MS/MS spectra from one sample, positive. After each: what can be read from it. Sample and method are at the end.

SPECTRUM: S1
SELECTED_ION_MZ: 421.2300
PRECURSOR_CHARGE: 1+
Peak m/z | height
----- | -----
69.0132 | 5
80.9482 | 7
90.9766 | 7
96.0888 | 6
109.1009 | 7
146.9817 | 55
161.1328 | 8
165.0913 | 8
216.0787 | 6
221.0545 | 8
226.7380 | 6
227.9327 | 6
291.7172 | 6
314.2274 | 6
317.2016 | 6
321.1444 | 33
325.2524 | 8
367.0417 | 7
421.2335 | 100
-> Likely Tri(butoxyethyl)phosphate, CCCCOCCOP(=O)(OCCOCCCC)OCCOCCCC or a close isomer (C18H39O7P, [M+Na]+). A better scan would help confirm this. Estimated probability 0.84. Observed at 6.5 min.
Possible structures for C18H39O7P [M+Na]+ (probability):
  0.57 Tri(butoxyethyl)phosphate, CCCCOCCOP(=O)(OCCOCCCC)OCCOCCCC
  0.43 other
Peak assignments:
  109.1009 C8H13+
  146.9817 C2H5NaO4P+
  161.1328 C12H17+
  165.0913 C10H13O2+
  221.0545 C6H15NaO5P+
  321.1444 C12H27NaO6P+
  421.2335 precursor

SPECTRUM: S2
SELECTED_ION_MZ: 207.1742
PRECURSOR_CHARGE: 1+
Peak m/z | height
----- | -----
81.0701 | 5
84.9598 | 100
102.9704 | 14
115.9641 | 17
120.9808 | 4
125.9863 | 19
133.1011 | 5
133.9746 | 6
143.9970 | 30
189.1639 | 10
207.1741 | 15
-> The ion is C14H23O+. Some main peaks are unassigned, so the spectrum may be mixed. Observed at 6.5 min.

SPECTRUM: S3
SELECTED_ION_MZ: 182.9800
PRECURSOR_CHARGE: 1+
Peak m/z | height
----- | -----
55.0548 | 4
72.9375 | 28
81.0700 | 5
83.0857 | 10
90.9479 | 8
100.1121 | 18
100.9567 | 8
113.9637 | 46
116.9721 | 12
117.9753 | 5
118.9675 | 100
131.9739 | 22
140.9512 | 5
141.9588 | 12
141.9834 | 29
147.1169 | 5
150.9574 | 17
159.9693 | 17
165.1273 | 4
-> Reads as inorganic or metal-containing ion. Estimated probability 0.80. Observed at 6.5 min.

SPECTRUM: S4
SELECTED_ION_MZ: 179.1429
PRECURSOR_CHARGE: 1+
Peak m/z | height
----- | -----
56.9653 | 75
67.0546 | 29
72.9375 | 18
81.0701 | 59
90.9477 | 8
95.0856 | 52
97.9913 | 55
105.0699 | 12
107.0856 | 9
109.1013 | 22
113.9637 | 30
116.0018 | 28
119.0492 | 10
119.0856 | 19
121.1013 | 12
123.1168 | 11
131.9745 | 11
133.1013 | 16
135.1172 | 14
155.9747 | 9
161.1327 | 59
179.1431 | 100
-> The ion is C12H19O+. Estimated probability 0.99. Observed at 6.6 min.
Possible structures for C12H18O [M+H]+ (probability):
  0.31 2-cyclohexylidenecyclohexan-1-one, O=C1CCCCC1=C1CCCCC1
  0.05 dodeca-2,4,6-trienal, CCCCCC=CC=CC=CC=O
  0.64 other
Peak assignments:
  67.0546 C5H7+
  81.0701 C6H9+
  95.0856 C7H11+
  105.0699 C8H9+
  107.0856 C8H11+
  109.1013 C8H13+
  119.0856 C9H11+
  121.1013 C9H13+
  123.1168 C9H15+
  133.1013 C10H13+
  135.1172 C10H15+
  161.1327 C12H17+
  179.1431 precursor

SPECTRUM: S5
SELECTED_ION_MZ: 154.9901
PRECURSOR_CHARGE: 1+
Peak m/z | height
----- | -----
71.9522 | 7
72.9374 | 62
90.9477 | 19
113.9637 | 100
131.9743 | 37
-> Reads as inorganic or metal-containing ion. Estimated probability 0.80. Observed at 6.6 min.

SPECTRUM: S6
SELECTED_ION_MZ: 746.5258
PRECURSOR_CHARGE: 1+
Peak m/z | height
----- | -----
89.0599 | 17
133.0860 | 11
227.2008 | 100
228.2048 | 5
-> Likely CCCCCCCCCCCC(=O)OCCOCCOCCOCCOCCOCCOCCOCCOCCOCCOCCOCCO or a close isomer (C36H72O14, [M+NH4]+). Estimated probability 0.71. Observed at 6.7 min.
Possible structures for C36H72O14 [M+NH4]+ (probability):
  0.71 CCCCCCCCCCCC(=O)OCCOCCOCCOCCOCCOCCOCCOCCOCCOCCOCCOCCO
  0.29 other
Peak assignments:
  89.0599 C4H9O2+
  133.0860 C6H13O3+
  227.2008 C14H27O2+

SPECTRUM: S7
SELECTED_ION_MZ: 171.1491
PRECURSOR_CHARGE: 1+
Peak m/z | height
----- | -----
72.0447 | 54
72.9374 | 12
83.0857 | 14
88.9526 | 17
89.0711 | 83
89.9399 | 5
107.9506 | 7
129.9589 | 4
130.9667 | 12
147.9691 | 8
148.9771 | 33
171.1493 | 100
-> [M+H]+ of C9H18N2O; best candidate, uncertain: 3-Cyclohexyl-1,1-dimethylurea, CN(C)C(=O)NC1CCCCC1. Estimated probability 0.58. Observed at 6.7 min.
Possible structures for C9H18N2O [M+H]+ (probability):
  0.58 3-Cyclohexyl-1,1-dimethylurea, CN(C)C(=O)NC1CCCCC1
  0.42 other
Peak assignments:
  72.0447 C3H6NO+
  83.0857 C6H11+
  89.0711 C3H9N2O+
  171.1493 precursor

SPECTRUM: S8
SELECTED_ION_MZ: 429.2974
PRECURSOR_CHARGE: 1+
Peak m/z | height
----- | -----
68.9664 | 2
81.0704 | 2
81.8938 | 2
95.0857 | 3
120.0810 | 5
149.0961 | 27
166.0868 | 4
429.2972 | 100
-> Fragments with one fitting formula: 166.0868 C9H12NO2+, 149.0961 C10H13O+, 120.0810 C8H10N+, 95.0857 C7H11+, 81.0704 C6H9+. Commonly read as 120.0810 (phenylalanine immonium), though other structures fit. No formula scored well. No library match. Observed at 6.7 min.

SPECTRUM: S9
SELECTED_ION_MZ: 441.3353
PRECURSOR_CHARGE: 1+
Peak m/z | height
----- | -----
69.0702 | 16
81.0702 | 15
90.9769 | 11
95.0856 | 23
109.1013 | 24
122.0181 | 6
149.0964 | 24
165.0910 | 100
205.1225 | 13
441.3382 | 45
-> [M+H]+ of C29H44O3; a weak lead is 13'-hydroxy-alpha-tocotrienol, CC(=CCCC(C)=CCCC(C)=CCCC1(C)CCc2c(C)c(O)c(C)c(C)c2O1)CO or something close to it. Likely class: Prenol lipids. Estimated probability 0.51. Observed at 6.7 min.
Possible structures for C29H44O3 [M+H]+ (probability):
  0.31 13'-hydroxy-alpha-tocotrienol, CC(=CCCC(C)=CCCC(C)=CCCC1(C)CCc2c(C)c(O)c(C)c(C)c2O1)CO
  0.06 Vatiquinone, CC(C)=CCCC(C)=CCCC(C)=CCCC(C)(O)CCC1=C(C)C(=O)C(C)=C(C)C1=O
  0.63 other
Peak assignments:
  69.0702 C5H9+
  81.0702 C6H9+
  95.0856 C7H11+
  109.1013 C8H13+
  149.0964 C10H13O+
  165.0910 C10H13O2+
  205.1225 C13H17O2+
  441.3382 precursor

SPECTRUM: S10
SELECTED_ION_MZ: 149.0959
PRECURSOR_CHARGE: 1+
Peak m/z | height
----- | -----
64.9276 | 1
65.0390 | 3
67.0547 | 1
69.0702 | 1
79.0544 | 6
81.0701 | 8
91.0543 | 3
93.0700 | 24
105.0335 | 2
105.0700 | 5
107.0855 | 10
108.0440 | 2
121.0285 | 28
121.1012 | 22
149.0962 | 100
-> The ion is C10H13O+. Estimated probability 1.00. Observed at 6.7 min.
Peak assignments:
  65.0390 C5H5+
  67.0547 C5H7+
  69.0702 C5H9+
  79.0544 C6H7+
  81.0701 C6H9+
  91.0543 C7H7+
  93.0700 C7H9+
  105.0335 C7H5O+
  105.0700 C8H9+
  107.0855 C8H11+
  121.1012 C9H13+
  149.0962 precursor

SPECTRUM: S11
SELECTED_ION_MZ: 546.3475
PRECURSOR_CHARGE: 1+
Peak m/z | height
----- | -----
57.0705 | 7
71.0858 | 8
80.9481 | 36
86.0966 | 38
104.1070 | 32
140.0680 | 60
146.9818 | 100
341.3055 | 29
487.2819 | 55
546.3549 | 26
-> Fragments with one fitting formula: 104.1070 C5H14NO+, 86.0966 C5H12N+, 71.0858 C5H11+, 57.0705 C4H9+. Commonly read as 104.1070 (choline), 86.0966 (leucine or isoleucine immonium), though other structures fit. No formula scored well. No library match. Observed at 6.8 min.

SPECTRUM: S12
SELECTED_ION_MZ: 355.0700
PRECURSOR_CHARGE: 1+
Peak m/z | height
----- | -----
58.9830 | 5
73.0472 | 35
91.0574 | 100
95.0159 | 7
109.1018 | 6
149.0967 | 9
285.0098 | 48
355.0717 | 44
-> Reads as siloxane background ion. Estimated probability 0.95. Observed at 6.8 min.

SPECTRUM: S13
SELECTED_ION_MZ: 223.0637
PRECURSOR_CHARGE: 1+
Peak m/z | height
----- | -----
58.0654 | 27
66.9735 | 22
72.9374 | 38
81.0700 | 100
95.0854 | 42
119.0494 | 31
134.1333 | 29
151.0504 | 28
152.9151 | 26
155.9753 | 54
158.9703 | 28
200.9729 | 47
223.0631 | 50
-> Reads as inorganic or metal-containing ion. A better scan would help confirm this. Estimated probability 0.78. Observed at 6.8 min.

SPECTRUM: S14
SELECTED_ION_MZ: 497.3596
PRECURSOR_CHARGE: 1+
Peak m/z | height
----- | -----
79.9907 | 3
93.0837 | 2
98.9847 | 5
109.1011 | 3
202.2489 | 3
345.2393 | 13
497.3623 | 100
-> [M+Na]+ of C30H50O4; best candidate, uncertain: Bryodulcosigenin, CC(CCC(O)C(C)(C)O)C1CCC2(C)C3CC=C4C(CCC(O)C4(C)C)C3(C)C(=O)CC12C. Estimated probability 0.54. Observed at 6.8 min.
Possible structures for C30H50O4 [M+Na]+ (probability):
  0.54 Bryodulcosigenin, CC(CCC(O)C(C)(C)O)C1CCC2(C)C3CC=C4C(CCC(O)C4(C)C)C3(C)C(=O)CC12C
  0.46 other
Peak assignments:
  109.1011 C8H13+
  345.2393 C20H34NaO3+
  497.3623 precursor

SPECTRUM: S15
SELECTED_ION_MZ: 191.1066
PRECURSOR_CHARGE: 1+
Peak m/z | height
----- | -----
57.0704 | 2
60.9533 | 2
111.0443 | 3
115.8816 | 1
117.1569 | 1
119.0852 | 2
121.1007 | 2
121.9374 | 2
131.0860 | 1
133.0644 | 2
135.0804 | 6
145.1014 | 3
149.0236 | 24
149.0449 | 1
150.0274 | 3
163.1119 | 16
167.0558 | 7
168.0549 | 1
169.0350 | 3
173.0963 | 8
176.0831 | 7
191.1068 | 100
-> The ion is C12H15O2+. A better scan would help confirm this. Estimated probability 0.98. Observed at 6.8 min.
Possible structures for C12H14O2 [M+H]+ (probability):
  0.12 Precocene I, COc1ccc2c(c1)OC(C)(C)C=C2
  0.88 other
Peak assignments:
  57.0704 C4H9+
  111.0443 C6H7O2+
  119.0852 C9H11+
  121.1007 C9H13+
  131.0860 C10H11+
  133.0644 C9H9O+
  135.0804 C9H11O+
  145.1014 C11H13+
  163.1119 C11H15O+
  173.0963 C12H13O+
  176.0831 C11H12O2+•
  191.1068 precursor

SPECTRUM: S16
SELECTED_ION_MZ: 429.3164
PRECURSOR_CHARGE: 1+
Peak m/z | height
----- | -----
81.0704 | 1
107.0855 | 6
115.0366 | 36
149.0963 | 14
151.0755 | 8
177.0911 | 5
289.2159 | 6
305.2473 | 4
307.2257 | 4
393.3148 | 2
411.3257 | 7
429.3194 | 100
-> Ion formula probably C22H46NaO6+. A better scan would help confirm this. Estimated probability 0.88. Observed at 6.8 min.
Peak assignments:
  81.0704 C6H9+
  107.0855 C8H11+
  115.0366 C3H8NaO3+
  149.0963 C10H13O+
  151.0755 C9H11O2+
  305.2473 C20H33O2+
  429.3194 precursor

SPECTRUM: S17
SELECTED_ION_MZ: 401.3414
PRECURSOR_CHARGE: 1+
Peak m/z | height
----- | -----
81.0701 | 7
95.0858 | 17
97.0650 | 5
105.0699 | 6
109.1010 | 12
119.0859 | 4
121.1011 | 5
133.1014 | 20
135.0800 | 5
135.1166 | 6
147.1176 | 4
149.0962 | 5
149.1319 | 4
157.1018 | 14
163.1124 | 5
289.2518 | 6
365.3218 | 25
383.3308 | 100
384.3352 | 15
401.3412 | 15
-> [M+H]+ of C27H44O2; a weak lead is 7-Oxocholesterol, CC(C)CCCC(C)C1CCC2C3C(=O)C=C4CC(O)CCC4(C)C3CCC12C or something close to it. Likely class: Steroids and steroid derivatives. Estimated probability 0.54. Observed at 6.9 min.
Possible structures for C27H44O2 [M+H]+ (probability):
  0.15 7-Oxocholesterol, CC(C)CCCC(C)C1CCC2C3C(=O)C=C4CC(O)CCC4(C)C3CCC12C
  0.12 alfacalcidol, C=C1C(=CC=C2CCCC3(C)C2CCC3C(C)CCCC(C)C)CC(O)CC1O
  0.06 cholesta-5,7-dien-3beta,25-diol, CC(CCCC(C)(C)O)C1CCC2C3=CC=C4CC(O)CCC4(C)C3CCC21C
  0.04 C=C1CCC(O)CC1=CC=C1CC(O)CC2(C)C1CCC2C(C)CCCC(C)C
  0.04 cholesta-5,7-dien-3beta,4beta-diol, CC(C)CCCC(C)C1CCC2C3=CC=C4C(O)C(O)CCC4(C)C3CCC21C
  0.59 other
Peak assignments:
  81.0701 C6H9+
  95.0858 C7H11+
  97.0650 C6H9O+
  105.0699 C8H9+
  109.1010 C8H13+
  119.0859 C9H11+
  121.1011 C9H13+
  133.1014 C10H13+
  135.0800 C9H11O+
  135.1166 C10H15+
  147.1176 C11H15+
  149.0962 C10H13O+
  149.1319 C11H17+
  157.1018 C12H13+
  163.1124 C11H15O+
  289.2518 C20H33O+
  365.3218 C27H41+
  383.3308 C27H43O+
  401.3412 precursor

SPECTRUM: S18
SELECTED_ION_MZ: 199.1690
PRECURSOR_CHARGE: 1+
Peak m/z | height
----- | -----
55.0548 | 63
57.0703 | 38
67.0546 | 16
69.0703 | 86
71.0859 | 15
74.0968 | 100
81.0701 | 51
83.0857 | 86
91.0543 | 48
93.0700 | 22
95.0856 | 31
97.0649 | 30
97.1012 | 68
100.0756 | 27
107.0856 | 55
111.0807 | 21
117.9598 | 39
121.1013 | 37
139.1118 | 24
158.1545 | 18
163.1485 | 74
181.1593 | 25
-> The ion is C12H23O2+. Estimated probability 1.00. Observed at 7.0 min.
Peak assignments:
  55.0548 C4H7+
  57.0703 C4H9+
  67.0546 C5H7+
  69.0703 C5H9+
  71.0859 C5H11+
  81.0701 C6H9+
  83.0857 C6H11+
  91.0543 C7H7+
  93.0700 C7H9+
  95.0856 C7H11+
  97.0649 C6H9O+
  97.1012 C7H13+
  107.0856 C8H11+
  111.0807 C7H11O+
  121.1013 C9H13+
  139.1118 C9H15O+
  163.1485 C12H19+
  181.1593 C12H21O+

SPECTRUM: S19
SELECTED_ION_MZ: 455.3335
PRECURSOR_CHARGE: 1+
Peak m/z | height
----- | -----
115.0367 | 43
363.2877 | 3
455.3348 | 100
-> C24H48NaO6+; most likely C24H48O6 as [M+Na]+. No structure assigned. Estimated probability 1.00. Observed at 7.0 min.
Peak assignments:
  115.0367 C3H8NaO3+
  363.2877 C21H40NaO3+
  455.3348 precursor

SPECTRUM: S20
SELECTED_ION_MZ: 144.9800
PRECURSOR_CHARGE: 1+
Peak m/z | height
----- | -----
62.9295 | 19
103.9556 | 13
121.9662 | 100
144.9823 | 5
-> Reads as inorganic or metal-containing ion. A better scan would help confirm this. Estimated probability 0.78. Observed at 7.0 min.

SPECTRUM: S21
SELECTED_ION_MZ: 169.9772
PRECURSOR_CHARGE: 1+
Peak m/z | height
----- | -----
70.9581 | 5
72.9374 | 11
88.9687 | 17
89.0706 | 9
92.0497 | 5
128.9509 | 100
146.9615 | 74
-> Reads as inorganic or metal-containing ion. Estimated probability 0.80. Observed at 7.0 min.

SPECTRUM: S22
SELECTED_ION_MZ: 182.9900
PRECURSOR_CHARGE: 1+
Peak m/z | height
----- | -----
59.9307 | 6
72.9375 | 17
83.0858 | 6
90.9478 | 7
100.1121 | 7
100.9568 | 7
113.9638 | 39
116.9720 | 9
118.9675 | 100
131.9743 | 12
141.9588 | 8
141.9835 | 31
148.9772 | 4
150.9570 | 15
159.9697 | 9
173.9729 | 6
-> Reads as inorganic or metal-containing ion. Estimated probability 0.80. Observed at 7.1 min.

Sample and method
Organism or sample type: Rattus norvegicus
Mass spectrometer: Q Exactive
Preparation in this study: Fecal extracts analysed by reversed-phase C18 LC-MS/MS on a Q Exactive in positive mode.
Treatment: control diet
Material: feces
Setting: chronic disruption of rhythms
Dataset: ONR Primary - Rat - fecal
